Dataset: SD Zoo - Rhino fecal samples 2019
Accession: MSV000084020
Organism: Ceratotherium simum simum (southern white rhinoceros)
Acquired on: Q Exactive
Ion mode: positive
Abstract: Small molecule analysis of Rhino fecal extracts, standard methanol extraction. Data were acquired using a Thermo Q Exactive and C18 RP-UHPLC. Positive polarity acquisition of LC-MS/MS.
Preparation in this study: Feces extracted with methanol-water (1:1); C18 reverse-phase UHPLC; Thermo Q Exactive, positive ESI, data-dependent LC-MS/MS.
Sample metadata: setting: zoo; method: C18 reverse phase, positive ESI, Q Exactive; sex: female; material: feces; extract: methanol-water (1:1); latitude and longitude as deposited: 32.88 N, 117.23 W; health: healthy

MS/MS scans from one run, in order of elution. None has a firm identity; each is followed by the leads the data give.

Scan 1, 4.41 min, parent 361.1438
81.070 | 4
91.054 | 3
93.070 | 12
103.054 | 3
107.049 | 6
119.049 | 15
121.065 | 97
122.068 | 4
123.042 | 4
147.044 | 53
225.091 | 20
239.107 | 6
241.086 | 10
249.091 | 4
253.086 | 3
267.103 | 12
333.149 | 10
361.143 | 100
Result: Losses from the precursor: CO to 333.149. Tentative formulas, best first: C23H21O4+, score 0.81. Under C23H21O4+: fragment formulas: 333.149 C22H21O3+, 249.091 C17H13O2+, 241.086 C15H13O3+, 239.107 C16H15O2+, 225.091 C15H13O2+, 147.044 C9H7O2+, 121.065 C8H9O+, 119.049 C8H7O+, 107.049 C7H7O+, 93.070 C7H9+, 81.070 C6H9+.

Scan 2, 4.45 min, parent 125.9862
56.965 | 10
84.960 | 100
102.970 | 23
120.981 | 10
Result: Reads as calcium adduct ion (CaC3H4NO2+).

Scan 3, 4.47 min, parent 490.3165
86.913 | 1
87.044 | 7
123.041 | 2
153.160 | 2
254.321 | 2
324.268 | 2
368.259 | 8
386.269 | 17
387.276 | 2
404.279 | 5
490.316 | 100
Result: Ion formula probably C28H44NO6+. A better scan would help confirm this.
Peak formulas, by exact mass: 87.044 = C4H7O2+; 324.268 = C23H34N+; 368.259 = C24H34NO2+; 386.269 = C24H36NO3+; 387.276 = C24H37NO3+•; 404.279 = C24H38NO4+ (loss of C4H6O2); 490.316 = C28H44NO6+ (precursor)

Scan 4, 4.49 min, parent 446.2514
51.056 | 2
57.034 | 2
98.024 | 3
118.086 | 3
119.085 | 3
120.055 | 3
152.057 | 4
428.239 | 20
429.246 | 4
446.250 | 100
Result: Likely formula C23H37NO6 ([M+Na]+, ion C23H37NNaO6+).

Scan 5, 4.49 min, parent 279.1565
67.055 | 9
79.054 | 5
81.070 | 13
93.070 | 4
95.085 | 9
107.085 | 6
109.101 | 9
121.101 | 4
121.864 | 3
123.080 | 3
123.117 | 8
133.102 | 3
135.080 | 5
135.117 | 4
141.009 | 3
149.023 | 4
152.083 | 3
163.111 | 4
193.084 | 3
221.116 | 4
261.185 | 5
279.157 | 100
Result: Ion formula probably C14H24NaO4+.
Peak formulas, by exact mass: 67.055 = C5H7+; 79.054 = C6H7+; 81.070 = C6H9+; 93.070 = C7H9+; 95.085 = C7H11+; 107.085 = C8H11+; 109.101 = C8H13+; 121.101 = C9H13+; 123.080 = C8H11O+; 123.117 = C9H15+; 133.102 = C10H13+; 135.080 = C9H11O+; 135.117 = C10H15+; 152.083 = C9H12O2+•; 193.084 = C9H14NaO3+ (loss of C5H10O); 221.116 = C11H18NaO3+ (loss of C3H6O); 279.157 = C14H24NaO4+ (precursor)

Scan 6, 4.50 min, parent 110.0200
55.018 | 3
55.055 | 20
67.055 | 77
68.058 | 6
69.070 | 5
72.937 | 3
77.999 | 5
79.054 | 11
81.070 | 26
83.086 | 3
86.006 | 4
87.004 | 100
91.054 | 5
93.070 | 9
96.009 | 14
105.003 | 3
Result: Unassigned.

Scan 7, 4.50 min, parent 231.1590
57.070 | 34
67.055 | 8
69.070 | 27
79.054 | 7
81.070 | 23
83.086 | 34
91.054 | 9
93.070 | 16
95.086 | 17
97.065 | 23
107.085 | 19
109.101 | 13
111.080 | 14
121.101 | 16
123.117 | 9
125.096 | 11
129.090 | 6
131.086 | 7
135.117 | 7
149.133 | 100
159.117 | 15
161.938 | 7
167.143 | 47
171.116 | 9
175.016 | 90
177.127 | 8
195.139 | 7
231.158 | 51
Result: Likely formula C12H22O4 ([M+H]+, ion C12H23O4+). Class: Fatty Acyls.
Possible structures for C12H22O4 [M+H]+ (probability): Dodecanedioic acid, O=C(O)CCCCCCCCCCC(=O)O: 0.30; other: 0.70
Peak formulas, by exact mass: 57.070 = C4H9+; 67.055 = C5H7+; 69.070 = C5H9+; 79.054 = C6H7+; 81.070 = C6H9+; 83.086 = C6H11+; 91.054 = C7H7+; 93.070 = C7H9+; 95.086 = C7H11+; 97.065 = C6H9O+; 107.085 = C8H11+; 109.101 = C8H13+; 111.080 = C7H11O+; 121.101 = C9H13+; 123.117 = C9H15+; 125.096 = C8H13O+; 129.090 = C7H13O2+; 131.086 = C10H11+; 135.117 = C10H15+ (loss of C2H8O4); 149.133 = C11H17+ (loss of CH6O4); 159.117 = C12H15+ (loss of H8O4); 167.143 = C11H19O+ (loss of CH2O2 + H2O); 177.127 = C12H17O+ (loss of 3 H2O); 231.158 = C12H23O4+ (precursor)

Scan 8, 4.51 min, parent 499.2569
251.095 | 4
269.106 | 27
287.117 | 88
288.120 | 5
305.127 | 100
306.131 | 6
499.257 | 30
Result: Ion formula probably C29H36N2NaO4+. Another ion of the same compound would help confirm this.
Peak formulas, by exact mass: 269.106 = C17H14N2Na+; 305.127 = C17H18N2NaO2+; 499.257 = C29H36N2NaO4+ (precursor)

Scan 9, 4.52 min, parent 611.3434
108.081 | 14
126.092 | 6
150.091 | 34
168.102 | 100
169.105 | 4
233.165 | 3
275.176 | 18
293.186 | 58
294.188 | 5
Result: Ion formula probably C33H47N4O7+. Class: Tetrapyrroles and derivatives. A better scan would help confirm this.
Peak formulas, by exact mass: 108.081 = C7H10N+; 126.092 = C7H12NO+; 150.091 = C9H12NO+; 168.102 = C9H14NO2+; 275.176 = C16H23N2O2+; 293.186 = C16H25N2O3+

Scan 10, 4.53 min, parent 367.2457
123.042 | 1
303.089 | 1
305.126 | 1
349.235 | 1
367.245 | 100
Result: Composition C19H36NaO5+; not identified further.

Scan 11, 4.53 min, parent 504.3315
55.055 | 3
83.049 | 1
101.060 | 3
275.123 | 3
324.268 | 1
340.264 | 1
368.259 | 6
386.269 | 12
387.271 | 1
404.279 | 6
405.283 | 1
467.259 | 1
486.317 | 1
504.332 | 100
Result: Likely formula C29H45NO6 ([M+H]+, ion C29H46NO6+).
Peak formulas, by exact mass: 55.055 = C4H7+; 83.049 = C5H7O+; 101.060 = C5H9O2+; 324.268 = C23H34N+; 340.264 = C23H34NO+; 368.259 = C24H34NO2+; 386.269 = C24H36NO3+; 404.279 = C24H38NO4+; 504.332 = C29H46NO6+ (precursor)

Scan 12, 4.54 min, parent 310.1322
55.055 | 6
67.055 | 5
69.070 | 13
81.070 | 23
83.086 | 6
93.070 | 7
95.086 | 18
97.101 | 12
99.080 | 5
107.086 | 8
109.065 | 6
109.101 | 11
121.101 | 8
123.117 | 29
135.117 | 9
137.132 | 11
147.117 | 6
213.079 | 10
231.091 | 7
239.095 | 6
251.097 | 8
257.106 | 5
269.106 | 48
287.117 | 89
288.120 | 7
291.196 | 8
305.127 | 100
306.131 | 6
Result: By mass alone: 147.117 C11H15+, 137.132 C10H17+, 135.117 C10H15+, 123.117 C9H15+, 121.101 C9H13+, 109.101 C8H13+, 109.065 C7H9O+, 107.086 C8H11+, 97.101 C7H13+, 95.086 C7H11+, 93.070 C7H9+, 83.086 C6H11+, 81.070 C6H9+, 69.070 C5H9+, 67.055 C5H7+, 55.055 C4H7+.

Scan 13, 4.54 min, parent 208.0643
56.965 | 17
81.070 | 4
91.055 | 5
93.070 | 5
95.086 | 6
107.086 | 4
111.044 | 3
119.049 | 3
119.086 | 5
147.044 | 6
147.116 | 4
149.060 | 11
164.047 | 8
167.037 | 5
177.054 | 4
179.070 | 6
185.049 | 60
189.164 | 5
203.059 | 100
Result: Reads as calcium adduct ion (CaC9H14NO2+).

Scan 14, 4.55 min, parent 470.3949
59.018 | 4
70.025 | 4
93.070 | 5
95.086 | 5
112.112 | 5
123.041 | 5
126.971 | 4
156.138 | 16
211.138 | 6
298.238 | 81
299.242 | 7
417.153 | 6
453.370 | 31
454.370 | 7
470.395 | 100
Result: Ion formula probably C26H52N3O4+.
Peak formulas, by exact mass: 93.070 = C7H9+; 95.086 = C7H11+; 112.112 = C7H14N+; 156.138 = C9H18NO+; 298.238 = C17H32NO3+; 453.370 = C26H49N2O4+ (loss of NH3); 470.395 = C26H52N3O4+ (precursor)

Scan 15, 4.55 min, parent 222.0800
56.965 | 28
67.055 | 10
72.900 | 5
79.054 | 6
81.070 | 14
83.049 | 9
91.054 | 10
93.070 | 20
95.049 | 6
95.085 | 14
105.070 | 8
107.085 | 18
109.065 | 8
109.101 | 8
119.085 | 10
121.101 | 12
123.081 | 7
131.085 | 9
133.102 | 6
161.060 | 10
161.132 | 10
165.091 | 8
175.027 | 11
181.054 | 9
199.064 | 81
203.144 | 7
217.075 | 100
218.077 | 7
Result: By mass alone: 133.102 C10H13+, 131.085 C10H11+, 119.085 C9H11+, 107.085 C8H11+, 105.070 C8H9+, 95.085 C7H11+, 93.070 C7H9+, 91.054 C7H7+, 83.049 C5H7O+, 81.070 C6H9+, 79.054 C6H7+, 67.055 C5H7+.
